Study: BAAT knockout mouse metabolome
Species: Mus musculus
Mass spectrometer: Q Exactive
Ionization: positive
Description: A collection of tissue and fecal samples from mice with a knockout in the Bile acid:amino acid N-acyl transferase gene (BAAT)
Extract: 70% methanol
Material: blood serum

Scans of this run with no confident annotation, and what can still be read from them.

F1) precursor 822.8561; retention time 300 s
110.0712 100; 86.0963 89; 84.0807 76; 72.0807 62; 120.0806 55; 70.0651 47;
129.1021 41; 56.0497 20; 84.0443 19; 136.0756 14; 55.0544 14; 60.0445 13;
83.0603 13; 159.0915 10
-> Fragments with one fitting formula: 159.0915 C10H11N2+, 136.0756 C8H10NO+, 129.1021 C6H13N2O+, 120.0806 C8H10N+, 110.0712 C5H8N3+, 86.0963 C5H12N+, 84.0807 C5H10N+, 84.0443 C4H6NO+, 83.0603 C4H7N2+, 72.0807 C4H10N+, 70.0651 C4H8N+, 60.0445 C2H6NO+, 56.0497 C3H6N+, 55.0544 C4H7+. Often a marker: 120.0806 (phenylalanine immonium), 110.0712 (histidine immonium), 86.0963 (leucine or isoleucine immonium); isomers are possible. No confident formula. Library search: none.

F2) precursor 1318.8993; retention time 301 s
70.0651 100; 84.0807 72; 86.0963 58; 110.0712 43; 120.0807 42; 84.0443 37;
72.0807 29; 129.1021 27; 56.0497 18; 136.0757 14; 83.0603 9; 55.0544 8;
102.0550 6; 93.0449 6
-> Fragments with one fitting formula: 136.0757 C8H10NO+, 129.1021 C6H13N2O+, 120.0807 C8H10N+, 110.0712 C5H8N3+, 102.0550 C4H8NO2+, 93.0449 C5H5N2+, 86.0963 C5H12N+, 84.0807 C5H10N+, 84.0443 C4H6NO+, 83.0603 C4H7N2+, 72.0807 C4H10N+, 70.0651 C4H8N+, 56.0497 C3H6N+, 55.0544 C4H7+. Often a marker: 120.0807 (phenylalanine immonium), 110.0712 (histidine immonium), 86.0963 (leucine or isoleucine immonium); isomers are possible. No confident formula. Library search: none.

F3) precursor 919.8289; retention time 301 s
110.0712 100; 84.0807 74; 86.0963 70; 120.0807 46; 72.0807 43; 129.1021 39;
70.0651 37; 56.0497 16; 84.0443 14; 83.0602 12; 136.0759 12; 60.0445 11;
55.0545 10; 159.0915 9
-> Fragments with one fitting formula: 159.0915 C10H11N2+, 136.0759 C8H10NO+, 129.1021 C6H13N2O+, 120.0807 C8H10N+, 110.0712 C5H8N3+, 86.0963 C5H12N+, 84.0807 C5H10N+, 84.0443 C4H6NO+, 83.0602 C4H7N2+, 72.0807 C4H10N+, 70.0651 C4H8N+, 60.0445 C2H6NO+, 56.0497 C3H6N+, 55.0545 C4H7+. Often a marker: 120.0807 (phenylalanine immonium), 110.0712 (histidine immonium), 86.0963 (leucine or isoleucine immonium); isomers are possible. No confident formula. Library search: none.

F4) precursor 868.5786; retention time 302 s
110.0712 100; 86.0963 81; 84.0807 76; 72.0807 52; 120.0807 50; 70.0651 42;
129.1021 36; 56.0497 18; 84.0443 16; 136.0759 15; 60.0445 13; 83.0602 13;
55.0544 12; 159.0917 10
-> Fragments with one fitting formula: 159.0917 C10H11N2+, 136.0759 C8H10NO+, 129.1021 C6H13N2O+, 120.0807 C8H10N+, 110.0712 C5H8N3+, 86.0963 C5H12N+, 84.0807 C5H10N+, 84.0443 C4H6NO+, 83.0602 C4H7N2+, 72.0807 C4H10N+, 70.0651 C4H8N+, 60.0445 C2H6NO+, 56.0497 C3H6N+, 55.0544 C4H7+. Often a marker: 136.0759 (tyrosine immonium), 120.0807 (phenylalanine immonium), 110.0712 (histidine immonium); isomers are possible. No confident formula. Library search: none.

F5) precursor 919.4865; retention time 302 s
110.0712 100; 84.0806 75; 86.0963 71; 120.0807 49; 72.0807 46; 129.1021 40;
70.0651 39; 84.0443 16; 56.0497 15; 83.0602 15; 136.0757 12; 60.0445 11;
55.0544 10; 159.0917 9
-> Fragments with one fitting formula: 159.0917 C10H11N2+, 136.0757 C8H10NO+, 129.1021 C6H13N2O+, 120.0807 C8H10N+, 110.0712 C5H8N3+, 86.0963 C5H12N+, 84.0806 C5H10N+, 84.0443 C4H6NO+, 83.0602 C4H7N2+, 72.0807 C4H10N+, 70.0651 C4H8N+, 60.0445 C2H6NO+, 56.0497 C3H6N+, 55.0544 C4H7+. Often a marker: 120.0807 (phenylalanine immonium), 110.0712 (histidine immonium), 86.0963 (leucine or isoleucine immonium); isomers are possible. No confident formula. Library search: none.

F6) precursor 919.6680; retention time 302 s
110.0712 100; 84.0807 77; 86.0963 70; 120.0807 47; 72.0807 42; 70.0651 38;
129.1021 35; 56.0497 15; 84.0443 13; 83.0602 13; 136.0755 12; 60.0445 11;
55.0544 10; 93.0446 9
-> Fragments with one fitting formula: 136.0755 C8H10NO+, 129.1021 C6H13N2O+, 120.0807 C8H10N+, 110.0712 C5H8N3+, 93.0446 C5H5N2+, 86.0963 C5H12N+, 84.0807 C5H10N+, 84.0443 C4H6NO+, 83.0602 C4H7N2+, 72.0807 C4H10N+, 70.0651 C4H8N+, 60.0445 C2H6NO+, 56.0497 C3H6N+, 55.0544 C4H7+. Often a marker: 120.0807 (phenylalanine immonium), 110.0712 (histidine immonium), 86.0963 (leucine or isoleucine immonium); isomers are possible. No confident formula. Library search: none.

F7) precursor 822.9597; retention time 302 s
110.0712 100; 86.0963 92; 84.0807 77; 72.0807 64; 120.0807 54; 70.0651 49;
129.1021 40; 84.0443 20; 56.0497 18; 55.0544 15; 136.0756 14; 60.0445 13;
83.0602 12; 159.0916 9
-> Fragments with one fitting formula: 159.0916 C10H11N2+, 136.0756 C8H10NO+, 129.1021 C6H13N2O+, 120.0807 C8H10N+, 110.0712 C5H8N3+, 86.0963 C5H12N+, 84.0807 C5H10N+, 84.0443 C4H6NO+, 83.0602 C4H7N2+, 72.0807 C4H10N+, 70.0651 C4H8N+, 60.0445 C2H6NO+, 56.0497 C3H6N+, 55.0544 C4H7+. Often a marker: 120.0807 (phenylalanine immonium), 110.0712 (histidine immonium), 86.0963 (leucine or isoleucine immonium); isomers are possible. No confident formula. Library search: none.

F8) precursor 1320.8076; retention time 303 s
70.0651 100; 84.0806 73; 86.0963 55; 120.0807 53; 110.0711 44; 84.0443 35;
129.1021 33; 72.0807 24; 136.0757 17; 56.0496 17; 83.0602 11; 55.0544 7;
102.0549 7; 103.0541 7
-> Fragments with one fitting formula: 136.0757 C8H10NO+, 129.1021 C6H13N2O+, 120.0807 C8H10N+, 110.0711 C5H8N3+, 103.0541 C8H7+, 102.0549 C4H8NO2+, 86.0963 C5H12N+, 84.0806 C5H10N+, 84.0443 C4H6NO+, 83.0602 C4H7N2+, 72.0807 C4H10N+, 70.0651 C4H8N+, 56.0496 C3H6N+, 55.0544 C4H7+. Often a marker: 136.0757 (tyrosine immonium), 120.0807 (phenylalanine immonium), 110.0711 (histidine immonium); isomers are possible. No confident formula. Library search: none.

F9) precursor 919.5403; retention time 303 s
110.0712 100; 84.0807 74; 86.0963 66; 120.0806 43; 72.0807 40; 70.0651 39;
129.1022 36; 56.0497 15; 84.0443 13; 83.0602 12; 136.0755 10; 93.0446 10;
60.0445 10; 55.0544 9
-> Fragments with one fitting formula: 136.0755 C8H10NO+, 129.1022 C6H13N2O+, 120.0806 C8H10N+, 110.0712 C5H8N3+, 93.0446 C5H5N2+, 86.0963 C5H12N+, 84.0807 C5H10N+, 84.0443 C4H6NO+, 83.0602 C4H7N2+, 72.0807 C4H10N+, 70.0651 C4H8N+, 60.0445 C2H6NO+, 56.0497 C3H6N+, 55.0544 C4H7+. Often a marker: 120.0806 (phenylalanine immonium), 110.0712 (histidine immonium), 86.0963 (leucine or isoleucine immonium); isomers are possible. No confident formula. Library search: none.

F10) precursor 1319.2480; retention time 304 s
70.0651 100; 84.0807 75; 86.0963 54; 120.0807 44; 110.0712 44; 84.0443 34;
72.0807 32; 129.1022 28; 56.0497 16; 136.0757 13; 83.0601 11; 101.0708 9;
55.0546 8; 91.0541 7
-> Fragments with one fitting formula: 136.0757 C8H10NO+, 129.1022 C6H13N2O+, 120.0807 C8H10N+, 110.0712 C5H8N3+, 101.0708 C4H9N2O+, 91.0541 C7H7+, 86.0963 C5H12N+, 84.0807 C5H10N+, 84.0443 C4H6NO+, 83.0601 C4H7N2+, 72.0807 C4H10N+, 70.0651 C4H8N+, 56.0497 C3H6N+, 55.0546 C4H7+. Often a marker: 120.0807 (phenylalanine immonium), 110.0712 (histidine immonium), 86.0963 (leucine or isoleucine immonium); isomers are possible. No confident formula. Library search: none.

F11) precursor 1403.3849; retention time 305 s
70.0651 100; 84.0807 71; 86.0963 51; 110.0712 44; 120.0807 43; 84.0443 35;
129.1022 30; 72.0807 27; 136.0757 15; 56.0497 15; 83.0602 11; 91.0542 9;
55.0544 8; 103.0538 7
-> Fragments with one fitting formula: 136.0757 C8H10NO+, 129.1022 C6H13N2O+, 120.0807 C8H10N+, 110.0712 C5H8N3+, 103.0538 C8H7+, 91.0542 C7H7+, 86.0963 C5H12N+, 84.0807 C5H10N+, 84.0443 C4H6NO+, 83.0602 C4H7N2+, 72.0807 C4H10N+, 70.0651 C4H8N+, 56.0497 C3H6N+, 55.0544 C4H7+. Often a marker: 136.0757 (tyrosine immonium), 120.0807 (phenylalanine immonium), 110.0712 (histidine immonium); isomers are possible. No confident formula. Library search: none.

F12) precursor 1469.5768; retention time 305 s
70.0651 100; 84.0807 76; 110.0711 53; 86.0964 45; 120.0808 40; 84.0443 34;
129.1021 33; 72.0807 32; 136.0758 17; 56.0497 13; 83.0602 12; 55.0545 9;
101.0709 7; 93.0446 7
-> Fragments with one fitting formula: 136.0758 C8H10NO+, 129.1021 C6H13N2O+, 120.0808 C8H10N+, 110.0711 C5H8N3+, 101.0709 C4H9N2O+, 93.0446 C5H5N2+, 86.0964 C5H12N+, 84.0807 C5H10N+, 84.0443 C4H6NO+, 83.0602 C4H7N2+, 72.0807 C4H10N+, 70.0651 C4H8N+, 56.0497 C3H6N+, 55.0545 C4H7+. Often a marker: 136.0758 (tyrosine immonium), 120.0808 (phenylalanine immonium), 110.0711 (histidine immonium); isomers are possible. No confident formula. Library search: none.

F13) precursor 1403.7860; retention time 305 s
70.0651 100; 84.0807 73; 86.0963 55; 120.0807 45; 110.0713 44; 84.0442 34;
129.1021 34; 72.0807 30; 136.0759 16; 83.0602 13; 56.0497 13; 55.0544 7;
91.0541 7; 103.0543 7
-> Fragments with one fitting formula: 136.0759 C8H10NO+, 129.1021 C6H13N2O+, 120.0807 C8H10N+, 110.0713 C5H8N3+, 103.0543 C8H7+, 91.0541 C7H7+, 86.0963 C5H12N+, 84.0807 C5H10N+, 84.0442 C4H6NO+, 83.0602 C4H7N2+, 72.0807 C4H10N+, 70.0651 C4H8N+, 56.0497 C3H6N+, 55.0544 C4H7+. Often a marker: 136.0759 (tyrosine immonium), 120.0807 (phenylalanine immonium), 110.0713 (histidine immonium); isomers are possible. No confident formula. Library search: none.

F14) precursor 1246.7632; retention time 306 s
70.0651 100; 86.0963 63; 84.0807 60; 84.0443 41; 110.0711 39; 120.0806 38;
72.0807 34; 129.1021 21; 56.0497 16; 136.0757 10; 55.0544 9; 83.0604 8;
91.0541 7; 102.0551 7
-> Fragments with one fitting formula: 136.0757 C8H10NO+, 129.1021 C6H13N2O+, 120.0806 C8H10N+, 110.0711 C5H8N3+, 102.0551 C4H8NO2+, 91.0541 C7H7+, 86.0963 C5H12N+, 84.0807 C5H10N+, 84.0443 C4H6NO+, 83.0604 C4H7N2+, 72.0807 C4H10N+, 70.0651 C4H8N+, 56.0497 C3H6N+, 55.0544 C4H7+. Often a marker: 120.0806 (phenylalanine immonium), 110.0711 (histidine immonium), 86.0963 (leucine or isoleucine immonium); isomers are possible. No confident formula. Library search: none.

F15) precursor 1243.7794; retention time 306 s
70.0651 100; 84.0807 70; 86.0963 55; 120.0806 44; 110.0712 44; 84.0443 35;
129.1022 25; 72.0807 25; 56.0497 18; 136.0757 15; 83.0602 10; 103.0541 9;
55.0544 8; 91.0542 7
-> Fragments with one fitting formula: 136.0757 C8H10NO+, 129.1022 C6H13N2O+, 120.0806 C8H10N+, 110.0712 C5H8N3+, 103.0541 C8H7+, 91.0542 C7H7+, 86.0963 C5H12N+, 84.0807 C5H10N+, 84.0443 C4H6NO+, 83.0602 C4H7N2+, 72.0807 C4H10N+, 70.0651 C4H8N+, 56.0497 C3H6N+, 55.0544 C4H7+. Often a marker: 120.0806 (phenylalanine immonium), 110.0712 (histidine immonium), 86.0963 (leucine or isoleucine immonium); isomers are possible. No confident formula. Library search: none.

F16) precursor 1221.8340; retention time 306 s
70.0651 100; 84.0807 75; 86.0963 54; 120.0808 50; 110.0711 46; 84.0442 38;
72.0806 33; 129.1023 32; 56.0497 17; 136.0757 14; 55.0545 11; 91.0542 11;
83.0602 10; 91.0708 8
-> Fragments with one fitting formula: 136.0757 C8H10NO+, 129.1023 C6H13N2O+, 120.0808 C8H10N+, 110.0711 C5H8N3+, 91.0542 C7H7+, 86.0963 C5H12N+, 84.0807 C5H10N+, 84.0442 C4H6NO+, 83.0602 C4H7N2+, 72.0806 C4H10N+, 70.0651 C4H8N+, 56.0497 C3H6N+, 55.0545 C4H7+. Often a marker: 120.0808 (phenylalanine immonium), 110.0711 (histidine immonium), 86.0963 (leucine or isoleucine immonium); isomers are possible. No confident formula. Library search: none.

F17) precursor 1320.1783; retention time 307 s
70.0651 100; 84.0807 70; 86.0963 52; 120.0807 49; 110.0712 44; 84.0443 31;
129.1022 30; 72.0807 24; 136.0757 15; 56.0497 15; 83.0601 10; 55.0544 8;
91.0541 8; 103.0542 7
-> Fragments with one fitting formula: 136.0757 C8H10NO+, 129.1022 C6H13N2O+, 120.0807 C8H10N+, 110.0712 C5H8N3+, 103.0542 C8H7+, 91.0541 C7H7+, 86.0963 C5H12N+, 84.0807 C5H10N+, 84.0443 C4H6NO+, 83.0601 C4H7N2+, 72.0807 C4H10N+, 70.0651 C4H8N+, 56.0497 C3H6N+, 55.0544 C4H7+. Often a marker: 136.0757 (tyrosine immonium), 120.0807 (phenylalanine immonium), 110.0712 (histidine immonium); isomers are possible. No confident formula. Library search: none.

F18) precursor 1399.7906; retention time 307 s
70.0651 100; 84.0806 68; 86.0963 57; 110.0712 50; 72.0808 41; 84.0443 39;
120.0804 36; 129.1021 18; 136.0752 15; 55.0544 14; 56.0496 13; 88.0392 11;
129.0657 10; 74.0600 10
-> Fragments with one fitting formula: 136.0752 C8H10NO+, 129.1021 C6H13N2O+, 129.0657 C5H9N2O2+, 120.0804 C8H10N+, 110.0712 C5H8N3+, 88.0392 C3H6NO2+, 86.0963 C5H12N+, 84.0806 C5H10N+, 84.0443 C4H6NO+, 74.0600 C3H8NO+, 72.0808 C4H10N+, 70.0651 C4H8N+, 56.0496 C3H6N+, 55.0544 C4H7+. Often a marker: 120.0804 (phenylalanine immonium), 110.0712 (histidine immonium), 86.0963 (leucine or isoleucine immonium); isomers are possible. No confident formula. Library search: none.

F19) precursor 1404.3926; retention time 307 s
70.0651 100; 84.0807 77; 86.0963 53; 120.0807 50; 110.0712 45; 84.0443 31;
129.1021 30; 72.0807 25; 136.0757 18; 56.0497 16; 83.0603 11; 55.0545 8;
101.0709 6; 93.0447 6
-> Fragments with one fitting formula: 136.0757 C8H10NO+, 129.1021 C6H13N2O+, 120.0807 C8H10N+, 110.0712 C5H8N3+, 101.0709 C4H9N2O+, 93.0447 C5H5N2+, 86.0963 C5H12N+, 84.0807 C5H10N+, 84.0443 C4H6NO+, 83.0603 C4H7N2+, 72.0807 C4H10N+, 70.0651 C4H8N+, 56.0497 C3H6N+, 55.0545 C4H7+. Often a marker: 136.0757 (tyrosine immonium), 120.0807 (phenylalanine immonium), 110.0712 (histidine immonium); isomers are possible. No confident formula. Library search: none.

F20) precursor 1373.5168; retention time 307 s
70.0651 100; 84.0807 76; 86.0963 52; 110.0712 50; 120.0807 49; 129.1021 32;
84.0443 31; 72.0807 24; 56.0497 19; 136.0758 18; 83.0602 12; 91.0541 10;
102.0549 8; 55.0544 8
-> Fragments with one fitting formula: 136.0758 C8H10NO+, 129.1021 C6H13N2O+, 120.0807 C8H10N+, 110.0712 C5H8N3+, 102.0549 C4H8NO2+, 91.0541 C7H7+, 86.0963 C5H12N+, 84.0807 C5H10N+, 84.0443 C4H6NO+, 83.0602 C4H7N2+, 72.0807 C4H10N+, 70.0651 C4H8N+, 56.0497 C3H6N+, 55.0544 C4H7+. Often a marker: 136.0758 (tyrosine immonium), 120.0807 (phenylalanine immonium), 110.0712 (histidine immonium); isomers are possible. No confident formula. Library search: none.

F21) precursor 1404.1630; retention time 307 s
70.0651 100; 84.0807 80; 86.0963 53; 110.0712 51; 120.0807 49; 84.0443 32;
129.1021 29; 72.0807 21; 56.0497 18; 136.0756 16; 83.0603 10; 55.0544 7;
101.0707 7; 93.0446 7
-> Fragments with one fitting formula: 136.0756 C8H10NO+, 129.1021 C6H13N2O+, 120.0807 C8H10N+, 110.0712 C5H8N3+, 101.0707 C4H9N2O+, 93.0446 C5H5N2+, 86.0963 C5H12N+, 84.0807 C5H10N+, 84.0443 C4H6NO+, 83.0603 C4H7N2+, 72.0807 C4H10N+, 70.0651 C4H8N+, 56.0497 C3H6N+, 55.0544 C4H7+. Often a marker: 136.0756 (tyrosine immonium), 120.0807 (phenylalanine immonium), 110.0712 (histidine immonium); isomers are possible. No confident formula. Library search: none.

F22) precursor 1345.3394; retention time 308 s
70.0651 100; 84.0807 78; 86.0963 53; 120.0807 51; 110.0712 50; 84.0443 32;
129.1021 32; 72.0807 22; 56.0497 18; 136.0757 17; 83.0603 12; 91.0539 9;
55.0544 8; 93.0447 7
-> Fragments with one fitting formula: 136.0757 C8H10NO+, 129.1021 C6H13N2O+, 120.0807 C8H10N+, 110.0712 C5H8N3+, 93.0447 C5H5N2+, 91.0539 C7H7+, 86.0963 C5H12N+, 84.0807 C5H10N+, 84.0443 C4H6NO+, 83.0603 C4H7N2+, 72.0807 C4H10N+, 70.0651 C4H8N+, 56.0497 C3H6N+, 55.0544 C4H7+. Often a marker: 136.0757 (tyrosine immonium), 120.0807 (phenylalanine immonium), 110.0712 (histidine immonium); isomers are possible. No confident formula. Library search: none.

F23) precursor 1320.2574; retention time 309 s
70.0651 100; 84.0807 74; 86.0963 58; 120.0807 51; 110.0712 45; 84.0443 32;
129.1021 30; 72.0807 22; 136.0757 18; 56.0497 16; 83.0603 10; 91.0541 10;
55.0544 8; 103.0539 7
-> Fragments with one fitting formula: 136.0757 C8H10NO+, 129.1021 C6H13N2O+, 120.0807 C8H10N+, 110.0712 C5H8N3+, 103.0539 C8H7+, 91.0541 C7H7+, 86.0963 C5H12N+, 84.0807 C5H10N+, 84.0443 C4H6NO+, 83.0603 C4H7N2+, 72.0807 C4H10N+, 70.0651 C4H8N+, 56.0497 C3H6N+, 55.0544 C4H7+. Often a marker: 136.0757 (tyrosine immonium), 120.0807 (phenylalanine immonium), 110.0712 (histidine immonium); isomers are possible. No confident formula. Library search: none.

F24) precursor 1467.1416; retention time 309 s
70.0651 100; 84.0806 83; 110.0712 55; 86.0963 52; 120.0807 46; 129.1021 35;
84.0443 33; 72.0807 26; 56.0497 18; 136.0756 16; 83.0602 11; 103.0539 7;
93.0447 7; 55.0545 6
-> Fragments with one fitting formula: 136.0756 C8H10NO+, 129.1021 C6H13N2O+, 120.0807 C8H10N+, 110.0712 C5H8N3+, 103.0539 C8H7+, 93.0447 C5H5N2+, 86.0963 C5H12N+, 84.0806 C5H10N+, 84.0443 C4H6NO+, 83.0602 C4H7N2+, 72.0807 C4H10N+, 70.0651 C4H8N+, 56.0497 C3H6N+, 55.0545 C4H7+. Often a marker: 136.0756 (tyrosine immonium), 120.0807 (phenylalanine immonium), 110.0712 (histidine immonium); isomers are possible. No confident formula. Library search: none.

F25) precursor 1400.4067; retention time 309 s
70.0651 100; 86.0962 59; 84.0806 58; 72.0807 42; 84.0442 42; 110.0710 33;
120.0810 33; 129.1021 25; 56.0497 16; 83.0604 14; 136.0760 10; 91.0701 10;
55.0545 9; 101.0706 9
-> Fragments with one fitting formula: 136.0760 C8H10NO+, 129.1021 C6H13N2O+, 120.0810 C8H10N+, 110.0710 C5H8N3+, 101.0706 C4H9N2O+, 86.0962 C5H12N+, 84.0806 C5H10N+, 84.0442 C4H6NO+, 83.0604 C4H7N2+, 72.0807 C4H10N+, 70.0651 C4H8N+, 56.0497 C3H6N+, 55.0545 C4H7+. Often a marker: 120.0810 (phenylalanine immonium), 110.0710 (histidine immonium), 86.0962 (leucine or isoleucine immonium); isomers are possible. No confident formula. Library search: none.

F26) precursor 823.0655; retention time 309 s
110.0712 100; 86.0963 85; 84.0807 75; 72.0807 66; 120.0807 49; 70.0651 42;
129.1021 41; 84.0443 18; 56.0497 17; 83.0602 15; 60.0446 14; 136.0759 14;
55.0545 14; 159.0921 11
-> Fragments with one fitting formula: 136.0759 C8H10NO+, 129.1021 C6H13N2O+, 120.0807 C8H10N+, 110.0712 C5H8N3+, 86.0963 C5H12N+, 84.0807 C5H10N+, 84.0443 C4H6NO+, 83.0602 C4H7N2+, 72.0807 C4H10N+, 70.0651 C4H8N+, 60.0446 C2H6NO+, 56.0497 C3H6N+, 55.0545 C4H7+. Often a marker: 120.0807 (phenylalanine immonium), 110.0712 (histidine immonium), 86.0963 (leucine or isoleucine immonium); isomers are possible. No confident formula. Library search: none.

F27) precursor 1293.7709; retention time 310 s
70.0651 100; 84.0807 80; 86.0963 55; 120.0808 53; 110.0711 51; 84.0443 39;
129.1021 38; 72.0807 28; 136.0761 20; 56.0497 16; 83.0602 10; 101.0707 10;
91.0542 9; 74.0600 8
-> Fragments with one fitting formula: 136.0761 C8H10NO+, 129.1021 C6H13N2O+, 120.0808 C8H10N+, 110.0711 C5H8N3+, 101.0707 C4H9N2O+, 91.0542 C7H7+, 86.0963 C5H12N+, 84.0807 C5H10N+, 84.0443 C4H6NO+, 83.0602 C4H7N2+, 74.0600 C3H8NO+, 72.0807 C4H10N+, 70.0651 C4H8N+, 56.0497 C3H6N+. Often a marker: 136.0761 (tyrosine immonium), 120.0808 (phenylalanine immonium), 110.0711 (histidine immonium); isomers are possible. No confident formula. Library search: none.

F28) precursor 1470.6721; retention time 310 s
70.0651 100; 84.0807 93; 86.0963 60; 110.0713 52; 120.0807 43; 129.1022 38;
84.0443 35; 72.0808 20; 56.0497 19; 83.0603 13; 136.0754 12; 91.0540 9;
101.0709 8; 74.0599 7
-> Fragments with one fitting formula: 136.0754 C8H10NO+, 129.1022 C6H13N2O+, 120.0807 C8H10N+, 110.0713 C5H8N3+, 101.0709 C4H9N2O+, 91.0540 C7H7+, 86.0963 C5H12N+, 84.0807 C5H10N+, 84.0443 C4H6NO+, 83.0603 C4H7N2+, 74.0599 C3H8NO+, 72.0808 C4H10N+, 70.0651 C4H8N+, 56.0497 C3H6N+. Often a marker: 120.0807 (phenylalanine immonium), 110.0713 (histidine immonium), 86.0963 (leucine or isoleucine immonium); isomers are possible. No confident formula. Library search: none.

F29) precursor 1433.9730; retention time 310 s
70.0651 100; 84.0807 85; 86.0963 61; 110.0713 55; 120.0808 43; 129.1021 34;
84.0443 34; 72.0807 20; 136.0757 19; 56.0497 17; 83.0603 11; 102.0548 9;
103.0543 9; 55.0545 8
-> Fragments with one fitting formula: 136.0757 C8H10NO+, 129.1021 C6H13N2O+, 120.0808 C8H10N+, 110.0713 C5H8N3+, 103.0543 C8H7+, 102.0548 C4H8NO2+, 86.0963 C5H12N+, 84.0807 C5H10N+, 84.0443 C4H6NO+, 83.0603 C4H7N2+, 72.0807 C4H10N+, 70.0651 C4H8N+, 56.0497 C3H6N+, 55.0545 C4H7+. Often a marker: 136.0757 (tyrosine immonium), 120.0808 (phenylalanine immonium), 110.0713 (histidine immonium); isomers are possible. No confident formula. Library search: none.
